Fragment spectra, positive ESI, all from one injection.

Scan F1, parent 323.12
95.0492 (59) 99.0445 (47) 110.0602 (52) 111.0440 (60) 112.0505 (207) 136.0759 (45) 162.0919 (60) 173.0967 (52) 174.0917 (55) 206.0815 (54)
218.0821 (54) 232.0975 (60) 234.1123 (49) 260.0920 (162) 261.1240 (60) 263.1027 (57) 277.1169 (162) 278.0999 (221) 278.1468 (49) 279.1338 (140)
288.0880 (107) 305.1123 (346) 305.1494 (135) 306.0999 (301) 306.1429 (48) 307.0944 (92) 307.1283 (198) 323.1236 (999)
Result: No annotation. Retention time: 1.3 min.

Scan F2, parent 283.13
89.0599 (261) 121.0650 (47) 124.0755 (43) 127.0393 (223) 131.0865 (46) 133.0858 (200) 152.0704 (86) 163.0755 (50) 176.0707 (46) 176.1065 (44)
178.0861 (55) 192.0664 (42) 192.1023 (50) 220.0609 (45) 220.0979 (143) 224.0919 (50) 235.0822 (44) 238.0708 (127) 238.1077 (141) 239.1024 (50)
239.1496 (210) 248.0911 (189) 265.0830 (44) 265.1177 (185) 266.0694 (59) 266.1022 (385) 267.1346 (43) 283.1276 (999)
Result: Small ions: 131.0865 C10H11+, 89.0599 C4H9O2+. Possible markers: 89.0599 (polyethylene glycol unit). Retention time: 1.3 min.

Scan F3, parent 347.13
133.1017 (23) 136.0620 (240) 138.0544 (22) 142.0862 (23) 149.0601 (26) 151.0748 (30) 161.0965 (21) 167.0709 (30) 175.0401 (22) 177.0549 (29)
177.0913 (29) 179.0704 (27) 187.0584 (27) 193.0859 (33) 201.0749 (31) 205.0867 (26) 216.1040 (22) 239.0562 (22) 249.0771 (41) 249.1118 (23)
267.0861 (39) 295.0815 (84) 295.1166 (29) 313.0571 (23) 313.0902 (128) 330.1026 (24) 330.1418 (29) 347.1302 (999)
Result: Small ions: 133.1017 C10H13+. Retention time: 1.3 min.

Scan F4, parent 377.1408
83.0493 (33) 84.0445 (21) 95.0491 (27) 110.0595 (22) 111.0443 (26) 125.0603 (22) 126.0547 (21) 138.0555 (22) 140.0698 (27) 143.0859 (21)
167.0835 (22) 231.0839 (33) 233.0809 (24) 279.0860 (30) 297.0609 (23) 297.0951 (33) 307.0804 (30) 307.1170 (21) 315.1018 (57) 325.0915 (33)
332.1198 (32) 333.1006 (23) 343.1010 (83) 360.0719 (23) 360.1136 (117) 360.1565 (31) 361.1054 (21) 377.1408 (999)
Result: Small ions: 143.0859 C11H11+, 84.0445 C4H6NO+. Possible markers: 84.0445 (glutamate or glutamine fragment). Retention time: 1.2 min.

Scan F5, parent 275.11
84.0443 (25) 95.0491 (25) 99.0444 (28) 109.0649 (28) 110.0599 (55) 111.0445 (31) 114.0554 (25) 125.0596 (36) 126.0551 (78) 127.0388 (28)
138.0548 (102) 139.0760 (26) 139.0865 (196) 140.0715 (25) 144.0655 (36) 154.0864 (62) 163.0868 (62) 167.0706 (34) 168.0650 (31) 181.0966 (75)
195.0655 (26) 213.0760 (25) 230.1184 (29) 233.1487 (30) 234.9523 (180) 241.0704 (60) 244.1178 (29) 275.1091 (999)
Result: Small ions: 144.0655 C6H10NO3+, 114.0554 C5H8NO2+, 84.0443 C4H6NO+. Retention time: 1.2 min.

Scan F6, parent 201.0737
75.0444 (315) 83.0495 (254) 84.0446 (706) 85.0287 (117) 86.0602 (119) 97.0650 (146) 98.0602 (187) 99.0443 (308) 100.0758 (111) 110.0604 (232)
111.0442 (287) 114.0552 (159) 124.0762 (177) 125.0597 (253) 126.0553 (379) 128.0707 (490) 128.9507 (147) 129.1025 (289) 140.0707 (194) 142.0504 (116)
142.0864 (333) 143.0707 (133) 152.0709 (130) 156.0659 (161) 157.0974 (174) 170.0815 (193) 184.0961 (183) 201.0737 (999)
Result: Small ions: 84.0446 C4H6NO+, 75.0444 C3H7O2+. Possible markers: 84.0446 (glutamate or glutamine fragment). Retention time: 1.2 min.

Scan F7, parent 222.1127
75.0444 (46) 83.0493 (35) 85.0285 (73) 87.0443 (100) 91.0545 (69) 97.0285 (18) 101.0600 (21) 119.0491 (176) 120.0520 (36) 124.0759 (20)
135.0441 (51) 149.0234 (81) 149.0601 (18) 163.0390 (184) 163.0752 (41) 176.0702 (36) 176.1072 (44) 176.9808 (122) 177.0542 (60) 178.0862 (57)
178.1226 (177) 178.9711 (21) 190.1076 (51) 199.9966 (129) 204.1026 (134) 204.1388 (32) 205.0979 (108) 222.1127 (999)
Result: Small ions: 91.0545 C7H7+, 87.0443 C4H7O2+, 85.0285 C4H5O2+, 75.0444 C3H7O2+. Possible markers: 91.0545 (benzyl or tropylium). Retention time: 1.3 min.

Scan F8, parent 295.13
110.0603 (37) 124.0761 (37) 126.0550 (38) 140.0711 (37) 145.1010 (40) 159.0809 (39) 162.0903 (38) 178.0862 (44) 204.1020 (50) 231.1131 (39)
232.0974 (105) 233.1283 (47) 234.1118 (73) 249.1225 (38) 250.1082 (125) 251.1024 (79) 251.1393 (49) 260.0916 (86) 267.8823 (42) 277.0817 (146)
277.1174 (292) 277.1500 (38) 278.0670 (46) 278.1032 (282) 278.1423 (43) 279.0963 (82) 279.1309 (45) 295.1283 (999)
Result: Unknown. Retention time: 1.3 min.

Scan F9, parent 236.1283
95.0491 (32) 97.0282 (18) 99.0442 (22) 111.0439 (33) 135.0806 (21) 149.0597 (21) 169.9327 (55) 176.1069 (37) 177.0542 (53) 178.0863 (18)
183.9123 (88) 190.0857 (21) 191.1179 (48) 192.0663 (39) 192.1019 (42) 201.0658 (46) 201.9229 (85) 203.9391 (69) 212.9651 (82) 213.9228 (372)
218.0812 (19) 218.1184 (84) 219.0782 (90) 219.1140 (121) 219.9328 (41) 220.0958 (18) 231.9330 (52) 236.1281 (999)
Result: No annotation. Retention time: 1.3 min.

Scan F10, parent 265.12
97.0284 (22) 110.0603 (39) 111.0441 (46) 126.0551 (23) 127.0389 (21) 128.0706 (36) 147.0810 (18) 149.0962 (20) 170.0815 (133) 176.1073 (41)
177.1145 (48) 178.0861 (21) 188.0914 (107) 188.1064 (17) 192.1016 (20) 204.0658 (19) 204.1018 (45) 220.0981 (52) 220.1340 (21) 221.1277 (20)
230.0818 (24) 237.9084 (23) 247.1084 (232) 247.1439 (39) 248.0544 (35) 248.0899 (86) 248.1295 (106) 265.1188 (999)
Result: Unassigned. Retention time: 1.3 min.

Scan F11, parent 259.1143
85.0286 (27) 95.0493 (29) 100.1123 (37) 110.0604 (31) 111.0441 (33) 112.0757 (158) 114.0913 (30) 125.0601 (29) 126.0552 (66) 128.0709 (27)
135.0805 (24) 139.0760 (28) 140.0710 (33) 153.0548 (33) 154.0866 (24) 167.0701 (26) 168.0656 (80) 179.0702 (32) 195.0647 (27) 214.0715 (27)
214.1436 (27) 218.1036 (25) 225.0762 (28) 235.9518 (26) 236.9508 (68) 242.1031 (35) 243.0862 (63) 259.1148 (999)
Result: No annotation. Retention time: 1.4 min.

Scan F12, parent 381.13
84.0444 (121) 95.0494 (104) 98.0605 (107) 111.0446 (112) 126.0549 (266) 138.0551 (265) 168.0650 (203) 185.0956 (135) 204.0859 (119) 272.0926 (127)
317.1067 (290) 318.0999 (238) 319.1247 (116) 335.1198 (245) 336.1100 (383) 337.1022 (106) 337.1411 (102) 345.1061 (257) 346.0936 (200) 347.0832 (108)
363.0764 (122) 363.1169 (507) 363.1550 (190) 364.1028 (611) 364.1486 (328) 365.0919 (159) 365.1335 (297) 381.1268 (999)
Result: Small ions: 84.0444 C4H6NO+. Possible markers: 84.0444 (glutamate or glutamine fragment). Retention time: 1.2 min.

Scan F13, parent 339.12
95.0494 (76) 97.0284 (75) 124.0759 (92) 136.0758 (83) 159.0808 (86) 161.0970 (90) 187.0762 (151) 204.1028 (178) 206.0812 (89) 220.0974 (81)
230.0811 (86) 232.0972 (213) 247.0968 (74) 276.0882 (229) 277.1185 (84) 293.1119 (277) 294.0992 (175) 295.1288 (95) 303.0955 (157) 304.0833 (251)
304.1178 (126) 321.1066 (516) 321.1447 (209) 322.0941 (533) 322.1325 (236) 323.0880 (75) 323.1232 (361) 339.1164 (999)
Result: Unassigned. Retention time: 1.3 min.

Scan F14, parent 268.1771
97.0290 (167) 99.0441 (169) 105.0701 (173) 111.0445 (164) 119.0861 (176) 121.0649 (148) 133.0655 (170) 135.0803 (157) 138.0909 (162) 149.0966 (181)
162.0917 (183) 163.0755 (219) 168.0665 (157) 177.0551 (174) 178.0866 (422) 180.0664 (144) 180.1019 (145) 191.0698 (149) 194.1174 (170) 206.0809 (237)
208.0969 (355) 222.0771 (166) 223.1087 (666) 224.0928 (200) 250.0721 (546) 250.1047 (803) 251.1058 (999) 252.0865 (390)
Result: Small ions: 119.0861 C9H11+, 105.0701 C8H9+. Retention time: 1.3 min.

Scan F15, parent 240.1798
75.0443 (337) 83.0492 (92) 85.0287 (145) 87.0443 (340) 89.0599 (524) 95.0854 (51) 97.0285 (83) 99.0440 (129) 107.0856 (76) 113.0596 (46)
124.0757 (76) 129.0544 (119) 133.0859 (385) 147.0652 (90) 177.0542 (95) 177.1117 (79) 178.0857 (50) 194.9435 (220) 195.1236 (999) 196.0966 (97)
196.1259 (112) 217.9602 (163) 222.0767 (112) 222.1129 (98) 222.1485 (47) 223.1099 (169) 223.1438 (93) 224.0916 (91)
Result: Small ions: 107.0856 C8H11+. Retention time: 1.3 min.

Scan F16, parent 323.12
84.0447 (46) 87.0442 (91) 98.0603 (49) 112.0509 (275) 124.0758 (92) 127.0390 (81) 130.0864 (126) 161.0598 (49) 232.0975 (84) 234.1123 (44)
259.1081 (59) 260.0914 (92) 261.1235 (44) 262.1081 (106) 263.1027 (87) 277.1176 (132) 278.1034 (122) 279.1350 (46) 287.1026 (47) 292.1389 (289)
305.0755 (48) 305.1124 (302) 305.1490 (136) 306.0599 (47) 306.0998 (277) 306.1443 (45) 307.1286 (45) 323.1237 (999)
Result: Small ions: 87.0442 C4H7O2+, 84.0447 C4H6NO+. Possible markers: 84.0447 (glutamate or glutamine fragment). Retention time: 1.2 min.

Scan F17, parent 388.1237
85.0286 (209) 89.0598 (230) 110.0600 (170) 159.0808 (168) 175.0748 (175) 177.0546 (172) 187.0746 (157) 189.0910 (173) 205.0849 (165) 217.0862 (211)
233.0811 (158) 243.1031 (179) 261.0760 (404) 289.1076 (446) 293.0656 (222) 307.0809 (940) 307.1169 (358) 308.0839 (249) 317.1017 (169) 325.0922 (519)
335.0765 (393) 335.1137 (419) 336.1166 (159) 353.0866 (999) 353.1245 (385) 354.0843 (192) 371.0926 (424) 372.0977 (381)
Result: Small ions: 89.0598 C4H9O2+, 85.0286 C4H5O2+. Possible markers: 89.0598 (polyethylene glycol unit). Retention time: 1.2 min.

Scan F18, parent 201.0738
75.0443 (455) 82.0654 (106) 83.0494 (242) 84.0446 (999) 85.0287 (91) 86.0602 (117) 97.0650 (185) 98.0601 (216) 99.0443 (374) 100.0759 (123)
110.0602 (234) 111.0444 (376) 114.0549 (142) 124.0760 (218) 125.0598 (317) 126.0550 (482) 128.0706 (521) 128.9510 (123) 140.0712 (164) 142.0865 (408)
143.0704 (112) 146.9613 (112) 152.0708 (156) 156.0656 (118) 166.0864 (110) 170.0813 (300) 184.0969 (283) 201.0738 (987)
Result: Small ions: 84.0446 C4H6NO+, 82.0654 C5H8N+, 75.0443 C3H7O2+. Possible markers: 84.0446 (glutamate or glutamine fragment). Retention time: 1.3 min.

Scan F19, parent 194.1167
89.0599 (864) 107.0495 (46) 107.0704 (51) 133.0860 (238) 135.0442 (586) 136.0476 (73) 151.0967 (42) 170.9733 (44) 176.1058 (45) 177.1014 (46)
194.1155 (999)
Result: Small ions: 89.0599 C4H9O2+. Possible markers: 89.0599 (polyethylene glycol unit). Retention time: 1.4 min.

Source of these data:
Source given for the study: environmental samples
MS platform: Q Exactive
Study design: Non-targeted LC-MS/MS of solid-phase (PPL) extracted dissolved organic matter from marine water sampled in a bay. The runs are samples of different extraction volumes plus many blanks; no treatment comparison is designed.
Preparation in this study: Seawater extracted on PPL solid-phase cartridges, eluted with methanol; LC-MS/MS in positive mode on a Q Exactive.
Run details: method: positive mode; extract: PPL solid-phase extraction; material: seawater dissolved organic matter
Study: Marine DOM Hawaii K-Bay Survey
Keywords: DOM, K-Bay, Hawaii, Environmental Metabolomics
